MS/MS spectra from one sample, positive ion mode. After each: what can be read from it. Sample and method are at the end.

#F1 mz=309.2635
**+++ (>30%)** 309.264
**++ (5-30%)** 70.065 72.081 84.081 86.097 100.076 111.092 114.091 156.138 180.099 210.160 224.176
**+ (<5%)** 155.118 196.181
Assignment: Small ions: 156.138 C9H18NO+, 114.091 C6H12NO+, 111.092 C6H11N2+, 100.076 C5H10NO+, 86.097 C5H12N+, 84.081 C5H10N+, 72.081 C4H10N+, 70.065 C4H8N+. Tentative formulas, best first: C17H33N4O+, score 0.11. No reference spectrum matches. It comes off at 0.7 min.

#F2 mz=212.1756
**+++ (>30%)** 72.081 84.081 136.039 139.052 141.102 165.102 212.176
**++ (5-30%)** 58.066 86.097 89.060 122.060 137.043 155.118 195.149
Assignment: Losses from the precursor: NH3 to 195.149. Best ion formula, uncertain: C11H22N3O+. Another ion of the same compound would help confirm this. It comes off at 0.6 min.

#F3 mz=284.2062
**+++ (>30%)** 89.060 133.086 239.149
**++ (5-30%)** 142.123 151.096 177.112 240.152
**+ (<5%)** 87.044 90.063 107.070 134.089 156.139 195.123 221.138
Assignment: Losses from the precursor: C2H7N to 239.149. Tentatively 3,6,9,12,15-Pentaoxaheptadecan-1-ol, CCOCCOCCOCCOCCOCCO (C12H26O6, [M+NH4]+). Likely class: Organooxygen compounds. It comes off at 0.6 min.
Structure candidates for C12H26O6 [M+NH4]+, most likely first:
  3,6,9,12,15-Pentaoxaheptadecan-1-ol, CCOCCOCCOCCOCCOCCO 55%
  something else 45%

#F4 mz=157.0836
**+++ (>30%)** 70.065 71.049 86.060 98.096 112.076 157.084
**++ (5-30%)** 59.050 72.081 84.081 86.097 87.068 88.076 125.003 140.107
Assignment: Small ions: 112.076 C6H10NO+, 88.076 C4H10NO+, 86.060 C4H8NO+, 84.081 C5H10N+, 59.050 C3H7O+. No confident formula. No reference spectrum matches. It comes off at 0.6 min.

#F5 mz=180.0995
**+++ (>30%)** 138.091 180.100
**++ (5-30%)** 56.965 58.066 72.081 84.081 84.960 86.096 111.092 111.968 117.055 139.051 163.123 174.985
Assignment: Composition C8H15NNaO2+; not identified further. Another ion of the same compound would help confirm this. It comes off at 0.7 min.

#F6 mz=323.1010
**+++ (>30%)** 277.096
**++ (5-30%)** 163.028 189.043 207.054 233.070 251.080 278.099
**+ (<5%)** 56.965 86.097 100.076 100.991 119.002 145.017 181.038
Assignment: Likely metal adduct ion. It comes off at 0.6 min.

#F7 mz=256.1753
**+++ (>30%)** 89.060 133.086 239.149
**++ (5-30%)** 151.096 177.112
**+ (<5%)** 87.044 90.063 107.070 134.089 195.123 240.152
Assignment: Losses from the precursor: NH3 to 239.149. [M+NH4]+ of C10H22O6; probably pentaethylene glycol, OCCOCCOCCOCCOCCO or a near isomer. Likely class: Organooxygen compounds. It comes off at 0.6 min.
Structure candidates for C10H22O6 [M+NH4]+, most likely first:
  pentaethylene glycol, OCCOCCOCCOCCOCCO 46%
  something else 54%

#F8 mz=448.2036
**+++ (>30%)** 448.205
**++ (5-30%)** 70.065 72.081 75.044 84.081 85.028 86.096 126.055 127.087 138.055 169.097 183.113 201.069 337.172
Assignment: Small ions: 169.097 C8H13N2O2+, 138.055 C7H8NO2+, 127.087 C6H11N2O+, 126.055 C6H8NO2+, 86.096 C5H12N+, 75.044 C3H7O2+, 72.081 C4H10N+, 70.065 C4H8N+. Tentative formulas, best first: C26H30N3O2S+, score 0.29. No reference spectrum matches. It comes off at 0.6 min.

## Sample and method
Organism: Homo sapiens
Acquired on: Q Exactive
Study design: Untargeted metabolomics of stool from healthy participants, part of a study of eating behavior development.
Material: stool
Clinical group: healthy
Extract: ethanol-water (9:1)
Method: C18 RP-UHPLC, Q Exactive, positive mode
Study: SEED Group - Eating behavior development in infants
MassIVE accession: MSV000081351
